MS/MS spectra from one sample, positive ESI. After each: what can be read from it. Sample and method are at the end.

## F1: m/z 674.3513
130.050 5 C5H8NO3+
143.118 3
147.077 22 C5H11N2O3+
217.135 3
227.103 6 C10H15N2O4+
233.129 14 C13H17N2O2+
244.130 100 C10H18N3O4+
261.123 6 C14H17N2O3+
504.247 16
674.352 9 C32H48N7O9+ (precursor)
Assignment: [M+H]+ of C32H47N7O9; a weak lead is CC(N)C(=O)NC(C(=O)N1CCCC1C(=O)NC(Cc1ccc(O)cc1)C(=O)N1CCCC1C(=O)NC(CCC(N)=O)C(=O)O)C(C)C or something close to it. Estimated probability 0.51. Retention time: 126 s.
Chance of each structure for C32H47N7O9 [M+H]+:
  CC(N)C(=O)NC(C(=O)N1CCCC1C(=O)NC(Cc1ccc(O)cc1)C(=O)N1CCCC1C(=O)NC(CCC(N)=O)C(=O)O)C(C)C (51%)
  other (49%)

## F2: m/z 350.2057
86.097 2
116.071 1
138.053 37 C5H9NNaO2+
140.068 3 C5H11NNaO2+
154.084 3 C6H13NNaO2+ (loss of C10H16N2O2)
164.068 3 C7H11NNaO2+ (loss of C9H18N2O2)
251.137 2
253.152 47 C11H22N2NaO3+ (loss of C5H7NO)
350.206 100 C16H29N3NaO4+ (precursor)
Assignment: Ion C16H29N3NaO4+, likely [M+Na]+ of C16H29N3O4; structure open. Class: Carboxylic acids and derivatives. Estimated probability 0.99. Retention time: 101 s.
Chance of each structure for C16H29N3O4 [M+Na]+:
  Val-Leu-Pro, CC(C)CC(NC(=O)C(N)C(C)C)C(=O)N1CCCC1C(=O)O (22%)
  Val-Ile-Pro, CCC(C)C(NC(=O)C(N)C(C)C)C(=O)N1CCCC1C(=O)O (14%)
  other (64%)

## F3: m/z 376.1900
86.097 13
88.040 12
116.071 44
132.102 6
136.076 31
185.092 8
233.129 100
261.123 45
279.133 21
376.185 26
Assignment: Low-mass fragments fit 136.076 C8H10NO+, 132.102 C6H14NO2+, 116.071 C5H10NO2+, 88.040 C3H6NO2+, 86.097 C5H12N+. Often a marker: 136.076 (tyrosine immonium); isomers are possible. Formula candidates: C16H30N3O5S+ (score 0.44, explains 94%). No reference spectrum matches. Retention time: 106 s.

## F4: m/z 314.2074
86.097 17 C5H12N+
98.097 14 C6H12N+
112.112 21 C7H14N+
141.139 7 C8H17N2+ (loss of C7H11NO4)
155.118 50 C8H15N2O+ (loss of C7H13NO3)
169.134 25 C9H17N2O+ (loss of C6H11NO3)
197.129 34 C10H17N2O2+ (loss of C5H11NO2)
201.123 100 C9H17N2O3+ (loss of C6H11NO)
314.207 10 C15H28N3O4+ (precursor)
Assignment: Ion C15H28N3O4+, likely [M+H]+ of C15H27N3O4; structure open. Estimated probability 0.71. Retention time: 127 s.

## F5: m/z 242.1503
84.045 32 C4H6NO+ (loss of C7H14N2O2)
86.097 80 C5H12N+ (loss of C6H8N2O3)
113.071 2
114.091 2
129.066 16 C5H9N2O2+ (loss of C6H11NO)
141.066 10 C6H9N2O2+ (loss of C5H11NO)
197.129 98 C10H17N2O2+ (loss of CH3NO)
207.112 5 C11H15N2O2+ (loss of H2O + NH3)
225.124 100 C11H17N2O3+ (loss of NH3)
242.152 3 C11H20N3O3+ (precursor)
Assignment: [M+H]+ of C11H19N3O3; a weak lead is CC(C)CC1NC(=O)C(CCC(N)=O)NC1=O or something close to it. Class: Carboxylic acids and derivatives. Estimated probability 0.64. Retention time: 85 s.
Chance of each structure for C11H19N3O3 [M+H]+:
  CC(C)CC1NC(=O)C(CCC(N)=O)NC1=O (64%)
  3-(5-butan-2-yl-3,6-dioxopiperazin-2-yl)propanamide, CCC(C)C1NC(=O)C(CCC(N)=O)NC1=O (in silico) (3%)
  other (33%)

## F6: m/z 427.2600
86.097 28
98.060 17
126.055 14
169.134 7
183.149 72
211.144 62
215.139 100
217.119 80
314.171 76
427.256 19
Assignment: Low-mass fragments fit 169.134 C9H17N2O+, 126.055 C6H8NO2+, 98.060 C5H8NO+, 86.097 C5H12N+. Often a marker: 86.097 (leucine or isoleucine immonium); isomers are possible. No confident formula. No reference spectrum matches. Retention time: 99 s.

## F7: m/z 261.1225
86.097 73 C5H12N+ (loss of C9H5NO3)
98.060 17 C5H8NO+ (loss of C9H9NO2)
102.055 13 C4H8NO2+ (loss of C10H9NO)
107.049 27 C7H7O+ (loss of C7H10N2O2)
130.050 8 C5H8NO3+ (loss of C9H9N)
132.102 48
136.076 91 C8H10NO+ (loss of C6H7NO2)
155.082 16 C7H11N2O2+ (loss of C7H6O)
233.129 12 C13H17N2O2+ (loss of CO)
261.123 100 C14H17N2O3+ (precursor)
Assignment: [M+H]+ of C14H16N2O3; a weak lead is cyclo(tyrosyl-prolyl), O=C1NC(Cc2ccc(O)cc2)C(=O)N2CCCC12 or something close to it. Estimated probability 0.64. Retention time: 100 s.
Chance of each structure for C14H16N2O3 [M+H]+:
  cyclo(tyrosyl-prolyl), O=C1NC(Cc2ccc(O)cc2)C(=O)N2CCCC12 (64%)
  O=C1NC2CCCN(C2=O)C1Cc1ccc(O)cc1 (7%)
  other (29%)

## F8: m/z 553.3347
86.097 4
130.050 7 C5H8NO3+
147.077 30 C5H11N2O3+
183.149 15 C10H19N2O+
211.144 19 C11H19N2O2+
227.103 7 C10H15N2O4+
244.129 100 C10H18N3O4+
310.212 3
343.198 4
553.335 20 C26H45N6O7+ (precursor)
Assignment: [M+H]+ of C26H44N6O7; a weak lead is CC(C)CC(N)C(=O)N1CCCC1C(=O)NC(C(=O)N1CCCC1C(=O)NC(CCC(N)=O)C(=O)O)C(C)C or something close to it. Estimated probability 0.54. Retention time: 120 s.
Chance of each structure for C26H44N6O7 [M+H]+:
  CC(C)CC(N)C(=O)N1CCCC1C(=O)NC(C(=O)N1CCCC1C(=O)NC(CCC(N)=O)C(=O)O)C(C)C (54%)
  CCC(C)C(N)C(=O)N1CCCC1C(=O)NC(C(=O)N1CCCC1C(=O)NC(CCC(N)=O)C(=O)O)C(C)C (in silico) (7%)
  other (39%)

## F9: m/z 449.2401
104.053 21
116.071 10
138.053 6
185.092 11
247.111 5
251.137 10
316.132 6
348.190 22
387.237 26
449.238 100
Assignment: Low-mass fragments fit 116.071 C5H10NO2+. No confident formula. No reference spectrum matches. Retention time: 92 s.

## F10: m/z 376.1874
116.071 29 C5H10NO2+
136.076 29 C8H10NO+
233.129 100 C13H17N2O2+ (loss of C6H9NO3)
261.124 39 C14H17N2O3+ (loss of C5H9NO2)
279.134 11 C14H19N2O4+ (loss of C5H7NO)
376.188 4 C19H26N3O5+ (precursor)
Assignment: Likely Pro-Tyr-Pro, O=C(NC(Cc1ccc(O)cc1)C(=O)N1CCCC1C(=O)O)C1CCCN1 or a close isomer (C19H25N3O5, [M+H]+). Estimated probability 0.73. Retention time: 88 s.
Chance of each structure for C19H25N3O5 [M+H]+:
  Pro-Tyr-Pro, O=C(NC(Cc1ccc(O)cc1)C(=O)N1CCCC1C(=O)O)C1CCCN1 (73%)
  other (27%)

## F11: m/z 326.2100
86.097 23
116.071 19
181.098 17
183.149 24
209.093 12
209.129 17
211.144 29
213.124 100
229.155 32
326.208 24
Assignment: Low-mass fragments fit 116.071 C5H10NO2+, 86.097 C5H12N+. Often a marker: 86.097 (leucine or isoleucine immonium); isomers are possible. No confident formula. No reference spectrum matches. Retention time: 90 s.

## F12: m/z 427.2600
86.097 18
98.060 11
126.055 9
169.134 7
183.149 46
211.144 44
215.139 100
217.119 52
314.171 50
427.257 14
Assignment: Low-mass fragments fit 169.134 C9H17N2O+, 126.055 C6H8NO2+, 98.060 C5H8NO+, 86.097 C5H12N+. Often a marker: 86.097 (leucine or isoleucine immonium); isomers are possible. No confident formula. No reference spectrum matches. Retention time: 99 s.

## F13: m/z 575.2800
120.081 82 C8H10N+
126.055 16 C6H8NO2+
216.098 23 C8H14N3O4+
217.083 16
217.134 100 C13H17N2O+
226.119 49 C10H16N3O3+
245.129 64 C14H17N2O2+
331.161 67 C13H23N4O6+
428.214 73 C18H30N5O7+ (loss of C9H9NO)
575.281 63 C27H39N6O8+ (precursor)
Assignment: Likely NC(=O)CCC(NC(=O)C1CCCN1C(=O)C1CCCN1C(=O)C(N)Cc1ccccc1)C(=O)NC(CO)C(=O)O or a close isomer (C27H38N6O8, [M+H]+). Estimated probability 0.78. Retention time: 91 s.
Chance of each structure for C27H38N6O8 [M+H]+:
  NC(=O)CCC(NC(=O)C1CCCN1C(=O)C1CCCN1C(=O)C(N)Cc1ccccc1)C(=O)NC(CO)C(=O)O (78%)
  other (22%)

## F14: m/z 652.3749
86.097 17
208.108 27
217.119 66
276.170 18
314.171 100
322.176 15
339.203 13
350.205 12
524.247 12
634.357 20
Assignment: Low-mass fragments fit 86.097 C5H12N+. Often a marker: 86.097 (leucine or isoleucine immonium); isomers are possible. No confident formula. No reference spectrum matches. Retention time: 117 s.

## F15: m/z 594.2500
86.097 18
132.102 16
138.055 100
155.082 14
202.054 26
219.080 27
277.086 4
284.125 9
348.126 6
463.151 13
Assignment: Low-mass fragments fit 155.082 C7H11N2O2+, 138.055 C7H8NO2+, 132.102 C6H14NO2+, 86.097 C5H12N+. Often a marker: 86.097 (leucine or isoleucine immonium); isomers are possible. Formula candidates: C24H40N3O14+ (score 0.30, explains 89%). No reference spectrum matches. Retention time: 96 s.

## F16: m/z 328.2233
86.097 66 C5H12N+
116.071 100 C5H10NO2+
185.165 77 C10H21N2O+ (loss of C6H9NO3)
213.160 27 C11H21N2O2+ (loss of C5H9NO2)
229.155 2
Assignment: [M+H]+ of C16H29N3O4; a weak lead is Ile-Val-Pro, CCC(C)C(N)C(=O)NC(C(=O)N1CCCC1C(=O)O)C(C)C or something close to it. Class: Carboxylic acids and derivatives. Estimated probability 0.52. Retention time: 101 s.
Chance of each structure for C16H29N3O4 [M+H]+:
  Val-Leu-Pro, CC(C)CC(NC(=O)C(N)C(C)C)C(=O)N1CCCC1C(=O)O (29%)
  Val-Ile-Pro, CCC(C)C(NC(=O)C(N)C(C)C)C(=O)N1CCCC1C(=O)O (14%)
  Ile-Val-Pro, CCC(C)C(N)C(=O)NC(C(=O)N1CCCC1C(=O)O)C(C)C (6%)
  Leu-Val-Pro, CC(C)CC(N)C(=O)NC(C(=O)N1CCCC1C(=O)O)C(C)C (5%)
  other (46%)

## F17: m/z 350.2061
86.097 9 C5H12N+
116.071 8 C5H10NO2+
120.081 8 C8H10N+
138.053 7 C5H9NNaO2+
140.068 5 C5H11NNaO2+
154.084 8 C6H13NNaO2+ (loss of C10H16N2O2)
219.112 5
237.121 27 C10H18N2NaO3+ (loss of C6H11NO)
251.137 18 C11H20N2NaO3+ (loss of C5H9NO)
350.206 100 C16H29N3NaO4+ (precursor)
Assignment: Ion C16H29N3NaO4+, likely [M+Na]+ of C16H29N3O4; structure open. Estimated probability 0.87. Retention time: 118 s.

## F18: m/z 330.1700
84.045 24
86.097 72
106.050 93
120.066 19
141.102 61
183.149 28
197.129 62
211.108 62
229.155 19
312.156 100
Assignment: Ion C19H24NO4+, likely [M+H]+ of C19H23NO4; structure open. Retention time: 86 s.

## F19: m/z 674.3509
333.190 13
343.174 6
555.292 10
556.274 8
573.303 11
594.340 4
612.351 20 C29H47N7NaO6+ (loss of CH2O3)
656.339 24 C30H47N7NaO8+ (loss of H2O)
657.323 26 C30H46N6NaO9+ (loss of NH3)
674.350 100 C30H49N7NaO9+ (precursor)
Assignment: Tentative composition C30H49N7NaO9+. Estimated probability 0.64. Retention time: 109 s.

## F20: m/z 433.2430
86.097 1
138.053 13 C5H9NNaO2+
140.068 1
150.053 1
235.106 6 C10H16N2NaO3+ (loss of C10H18N2O2)
239.137 12 C10H20N2NaO3+ (loss of C10H14N2O2)
318.178 1
336.190 30 C15H27N3NaO4+ (loss of C5H7NO)
405.249 1
433.243 100 C20H34N4NaO5+ (precursor)
Assignment: [M+Na]+ of C20H34N4O5; a weak lead is CC(C)C(N)C(=O)NC(C(=O)N1CCCC1C(=O)N1CCCC1C(=O)O)C(C)C or something close to it. Estimated probability 0.67. Retention time: 98 s.
Chance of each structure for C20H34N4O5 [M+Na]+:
  CC(C)C(N)C(=O)NC(C(=O)N1CCCC1C(=O)N1CCCC1C(=O)O)C(C)C (67%)
  other (33%)

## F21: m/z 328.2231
86.097 14 C5H12N+
118.086 7 C5H12NO2+
169.134 14 C9H17N2O+ (loss of C7H13NO3)
183.113 5 C9H15N2O2+ (loss of C7H15NO2)
183.149 16 C10H19N2O+ (loss of C6H11NO3)
197.129 13 C10H17N2O2+ (loss of C6H13NO2)
211.144 13 C11H19N2O2+ (loss of C5H11NO2)
215.139 100 C10H19N2O3+ (loss of C6H11NO)
229.155 100 C11H21N2O3+ (loss of C5H9NO)
328.223 34 C16H30N3O4+ (precursor)
Assignment: [M+H]+ of C16H29N3O4; a weak lead is CCC(C)C(NC(=O)C1CCCN1C(=O)C(N)C(C)C)C(=O)O or something close to it. Estimated probability 0.52. Retention time: 118 s.
Chance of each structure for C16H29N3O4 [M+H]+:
  Ile-Pro-Val, CCC(C)C(N)C(=O)N1CCCC1C(=O)NC(C(=O)O)C(C)C (28%)
  Leu-Pro-Val, CC(C)CC(N)C(=O)N1CCCC1C(=O)NC(C(=O)O)C(C)C (14%)
  Diprotin B, CC(C)CC(NC(=O)C1CCCN1C(=O)C(N)C(C)C)C(=O)O (8%)
  CCC(C)C(NC(=O)C1CCCN1C(=O)C(N)C(C)C)C(=O)O (6%)
  other (44%)

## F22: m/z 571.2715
127.087 2
185.056 7 C7H9N2O4+
187.108 100 C8H15N2O3+
215.139 4
240.098 4
258.111 2
268.093 28 C11H14N3O5+
286.103 10 C11H16N3O6+
339.169 4
367.162 11 C16H23N4O6+
Assignment: Ion C24H39N6O10+, likely [M+H]+ of C24H38N6O10; structure open. Estimated probability 0.83. Retention time: 95 s.

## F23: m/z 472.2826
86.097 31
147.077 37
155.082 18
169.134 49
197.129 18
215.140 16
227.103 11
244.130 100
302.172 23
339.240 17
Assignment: Low-mass fragments fit 169.134 C9H17N2O+, 155.082 C7H11N2O2+, 147.077 C5H11N2O3+, 86.097 C5H12N+. Often a marker: 86.097 (leucine or isoleucine immonium); isomers are possible. No confident formula. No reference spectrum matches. Retention time: 111 s.

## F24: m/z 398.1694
138.053 14 C5H9NNaO2+
204.063 13 C9H11NNaO3+ (loss of C10H14N2O2)
214.048 10 C10H9NNaO3+ (loss of C9H16N2O2)
221.090 11 C9H14N2NaO3+ (loss of C10H11NO2)
267.077 6
285.088 6
301.116 47 C14H18N2NaO4+ (loss of C5H7NO)
307.150 3
334.174 21
398.170 100 C19H25N3NaO5+ (precursor)
Assignment: [M+Na]+ of C19H25N3O5; a weak lead is Pro-Tyr-Pro, O=C(NC(Cc1ccc(O)cc1)C(=O)N1CCCC1C(=O)O)C1CCCN1 or something close to it. This ion alone may not settle the call. Estimated probability 0.67. Retention time: 85 s.

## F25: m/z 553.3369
86.097 6 C5H12N+
130.050 7 C5H8NO3+
147.077 29 C5H11N2O3+
183.150 13 C10H19N2O+
197.129 3
211.144 17 C11H19N2O2+
227.102 9 C10H15N2O4+
244.130 100 C10H18N3O4+
310.213 5 C16H28N3O3+
553.337 19 C26H45N6O7+ (precursor)
Assignment: [M+H]+ of C26H44N6O7; a weak lead is CC(C)CC(N)C(=O)N1CCCC1C(=O)NC(C(=O)N1CCCC1C(=O)NC(CCC(N)=O)C(=O)O)C(C)C or something close to it. Estimated probability 0.54. Retention time: 123 s.
Chance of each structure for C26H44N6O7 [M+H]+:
  CC(C)CC(N)C(=O)N1CCCC1C(=O)NC(C(=O)N1CCCC1C(=O)NC(CCC(N)=O)C(=O)O)C(C)C (54%)
  CCC(C)C(N)C(=O)N1CCCC1C(=O)NC(C(=O)N1CCCC1C(=O)NC(CCC(N)=O)C(=O)O)C(C)C (in silico) (7%)
  other (39%)

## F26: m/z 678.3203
147.077 32 C5H11N2O3+
235.083 62 C10H11N4O3+
244.130 100 C10H18N3O4+
304.104 78
322.115 57
389.192 14
407.204 15
417.188 33
435.199 34
678.321 26 C29H44N9O10+ (precursor)
Assignment: Tentative composition C29H44N9O10+. Class: Polypeptides. Estimated probability 0.85. Retention time: 85 s.

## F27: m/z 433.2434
124.039 1
138.053 14 C5H9NNaO2+
150.053 1 C6H9NNaO2+
229.155 2 C11H21N2O3+
235.105 6 C10H16N2NaO3+ (loss of C10H18N2O2)
237.122 1
239.137 14 C10H20N2NaO3+ (loss of C10H14N2O2)
336.190 34 C15H27N3NaO4+ (loss of C5H7NO)
405.247 1
433.243 100 C20H34N4NaO5+ (precursor)
Assignment: [M+Na]+ of C20H34N4O5; a weak lead is CC(C)C(N)C(=O)NC(C(=O)N1CCCC1C(=O)N1CCCC1C(=O)O)C(C)C or something close to it. Class: Polypeptides. Estimated probability 0.67. Retention time: 87 s.
Chance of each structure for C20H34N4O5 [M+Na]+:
  CC(C)C(N)C(=O)NC(C(=O)N1CCCC1C(=O)N1CCCC1C(=O)O)C(C)C (67%)
  other (33%)

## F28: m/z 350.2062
86.097 2 C5H12N+
138.053 30 C5H9NNaO2+
140.068 3 C5H11NNaO2+
154.084 3 C6H13NNaO2+ (loss of C10H16N2O2)
164.069 2 C7H11NNaO2+ (loss of C9H18N2O2)
250.153 3 C11H21N3NaO2+ (loss of C5H8O2)
251.138 2 C11H20N2NaO3+ (loss of C5H9NO)
253.153 45 C11H22N2NaO3+ (loss of C5H7NO)
279.132 3 C12H20N2NaO4+ (loss of C4H9N)
350.206 100 C16H29N3NaO4+ (precursor)
Assignment: Ion C16H29N3NaO4+, likely [M+Na]+ of C16H29N3O4; structure open. Class: Carboxylic acids and derivatives. Estimated probability 0.99. Retention time: 107 s.
Chance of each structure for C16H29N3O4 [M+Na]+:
  Val-Leu-Pro, CC(C)CC(NC(=O)C(N)C(C)C)C(=O)N1CCCC1C(=O)O (22%)
  Val-Ile-Pro, CCC(C)C(NC(=O)C(N)C(C)C)C(=O)N1CCCC1C(=O)O (14%)
  other (64%)

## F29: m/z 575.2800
98.060 16 C5H8NO+
120.081 100 C8H10N+
216.100 19
217.083 18 C9H9N6O+
217.134 96 C13H17N2O+
226.119 53 C10H16N3O3+
245.129 67 C14H17N2O2+
331.161 77 C13H23N4O6+
428.214 86 C18H30N5O7+ (loss of C9H9NO)
575.281 67 C27H39N6O8+ (precursor)
Assignment: Likely NC(=O)CCC(NC(=O)C1CCCN1C(=O)C1CCCN1C(=O)C(N)Cc1ccccc1)C(=O)NC(CO)C(=O)O or a close isomer (C27H38N6O8, [M+H]+). Class: Polypeptides. Estimated probability 0.79. Retention time: 87 s.
Chance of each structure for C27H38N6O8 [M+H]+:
  NC(=O)CCC(NC(=O)C1CCCN1C(=O)C1CCCN1C(=O)C(N)Cc1ccccc1)C(=O)NC(CO)C(=O)O (79%)
  other (21%)

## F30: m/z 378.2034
86.097 2
116.071 94 C5H10NO2+
136.076 100 C8H10NO+
190.123 3
235.144 69 C13H19N2O2+ (loss of C6H9NO3)
263.139 16 C14H19N2O3+ (loss of C5H9NO2)
279.134 3
Assignment: [M+H]+ of C19H27N3O5; a weak lead is Tyr-Val-Pro, CC(C)C(NC(=O)C(N)Cc1ccc(O)cc1)C(=O)N1CCCC1C(=O)O or something close to it. Estimated probability 0.52. Retention time: 93 s.
Chance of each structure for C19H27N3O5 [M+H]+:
  Val-Tyr-Pro, CC(C)C(N)C(=O)NC(Cc1ccc(O)cc1)C(=O)N1CCCC1C(=O)O (27%)
  Tyr-Val-Pro, CC(C)C(NC(=O)C(N)Cc1ccc(O)cc1)C(=O)N1CCCC1C(=O)O (20%)
  other (53%)

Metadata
Organism: Bacillus
Acquired on: Q Exactive
Strain: 6639
Setting: 30 C incubation
Medium: M solid medium
Study: Bacillus 6639
Repository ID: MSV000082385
